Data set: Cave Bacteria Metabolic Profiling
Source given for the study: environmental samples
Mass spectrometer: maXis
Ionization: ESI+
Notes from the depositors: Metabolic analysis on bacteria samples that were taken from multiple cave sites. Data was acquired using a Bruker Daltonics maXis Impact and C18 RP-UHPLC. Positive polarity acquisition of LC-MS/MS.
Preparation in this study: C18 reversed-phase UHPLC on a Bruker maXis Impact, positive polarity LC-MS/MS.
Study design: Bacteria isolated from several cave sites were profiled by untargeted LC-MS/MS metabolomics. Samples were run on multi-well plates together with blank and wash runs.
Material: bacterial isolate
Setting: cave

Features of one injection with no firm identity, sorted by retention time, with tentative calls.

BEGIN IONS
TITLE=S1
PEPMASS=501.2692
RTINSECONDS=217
421.168 14
390.200 12
292.130 35 C14H18N3O4+
275.102 14
272.161 24 C12H22N3O4+
261.160 16 C15H21N2O2+
229.153 15 C11H21N2O3+
227.102 13
216.141 16
215.138 100 C10H19N2O3+
209.091 12
204.137 25
197.129 38 C10H17N2O2+
183.149 11 C10H19N2O+
181.099 33
169.134 45 C9H17N2O+
155.081 20 C7H11N2O2+
148.076 13 C9H10NO+
136.076 82 C8H10NO+
127.086 47 C6H11N2O+
116.070 16
110.071 13 C5H8N3+
END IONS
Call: Best ion formula, uncertain: C21H37N6O8+. This spectrum alone may not be enough to confirm it. (p = 0.60)

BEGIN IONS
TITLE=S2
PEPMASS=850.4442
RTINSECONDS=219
850.444 100 C42H60N9O10+ (precursor)
622.341 15
621.339 43
594.347 10
593.343 25
412.206 6
411.202 25
377.217 15
360.191 8
354.183 6
350.226 6
349.223 15
326.206 6
264.132 6
258.132 11
257.128 65
244.131 7
231.116 6
230.113 36
229.133 24 C14H17N2O+
201.139 25 C13H17N2+
132.079 10
END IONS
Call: Best ion formula, uncertain: C42H60N9O10+. (p = 0.59)

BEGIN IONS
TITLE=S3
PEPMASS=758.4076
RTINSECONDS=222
758.406 6 C37H56N7O10+ (precursor)
589.304 9
588.302 28
491.248 5
471.223 5
415.233 4
387.236 4
345.184 16
344.182 100
268.165 9
245.127 12
229.118 7
227.103 27
217.134 18 C13H17N2O+
199.108 9 C9H15N2O3+
END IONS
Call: C37H56N7O10+; most likely C37H55N7O10 as [M+H]+. No structure assigned. Class: Carboxylic acids and derivatives. (p = 0.88).
Structure candidates for C37H55N7O10 [M+H]+, most likely first: CC(NC(=O)C(N)C(C)C)C(=O)N1CCCC1C(=O)NC(Cc1ccccc1)C(=O)N1CCCC1C(=O)NC(CCC(=O)O)C(=O)NC(C(=O)O)C(C)C (in silico) (22%); none of these (78%)

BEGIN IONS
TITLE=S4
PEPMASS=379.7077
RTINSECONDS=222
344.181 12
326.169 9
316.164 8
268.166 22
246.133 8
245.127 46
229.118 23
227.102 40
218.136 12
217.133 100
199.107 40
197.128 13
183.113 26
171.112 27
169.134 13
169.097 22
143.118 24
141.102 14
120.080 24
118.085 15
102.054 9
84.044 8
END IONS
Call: Low-mass fragments fit 118.085 C5H12NO2+, 102.054 C4H8NO2+.

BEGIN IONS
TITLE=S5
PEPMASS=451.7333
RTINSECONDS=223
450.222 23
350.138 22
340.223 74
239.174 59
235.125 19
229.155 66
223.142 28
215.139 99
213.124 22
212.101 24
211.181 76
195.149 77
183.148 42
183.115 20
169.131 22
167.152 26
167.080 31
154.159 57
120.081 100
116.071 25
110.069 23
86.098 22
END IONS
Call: Low-mass fragments fit 154.159 C10H20N+, 116.071 C5H10NO2+, 86.098 C5H12N+.

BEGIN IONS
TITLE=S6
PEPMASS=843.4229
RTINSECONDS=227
843.423 100 C38H60N8NaO12+ (precursor)
745.354 2
744.354 5
607.305 1
604.347 2
603.347 5
581.360 1
551.281 1
550.283 2
504.276 1
438.202 1
437.202 2
409.207 1
407.223 1
385.242 1
383.229 1
344.183 1
338.134 1
326.206 1
229.153 1
215.139 2
169.134 1 C9H17N2O+
END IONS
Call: C38H60N8NaO12+; most likely C38H60N8O12 as [M+Na]+. No structure assigned. Another ion of the same compound would help confirm this. (p = 0.81)

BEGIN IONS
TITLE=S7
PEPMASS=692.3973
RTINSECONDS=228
690.437 14
689.436 19
478.264 19
439.290 16
421.244 22
393.251 22
385.245 12
326.206 11
280.166 21 C14H22N3O3+
272.161 37
251.150 35
244.130 21
229.155 68 C11H21N2O3+
223.154 22
216.141 11
215.139 100 C10H19N2O3+
211.143 17 C11H19N2O2+
209.091 16
183.150 13 C10H19N2O+
181.098 11 C9H13N2O2+
155.082 33 C7H11N2O2+
110.070 20 C5H8N3+
END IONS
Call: C33H54N7O9+; most likely C33H53N7O9 as [M+H]+. No structure assigned. This scan alone may not settle the call. (p = 0.76)

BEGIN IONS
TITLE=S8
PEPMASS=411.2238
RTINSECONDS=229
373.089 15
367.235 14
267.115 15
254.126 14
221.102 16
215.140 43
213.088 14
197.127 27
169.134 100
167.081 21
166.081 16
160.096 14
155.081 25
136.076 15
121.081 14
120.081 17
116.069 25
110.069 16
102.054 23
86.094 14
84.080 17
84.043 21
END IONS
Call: Neutral losses: CO2 to 367.235. Low-mass fragments fit 116.069 C5H10NO2+, 102.054 C4H8NO2+, 84.080 C5H10N+.
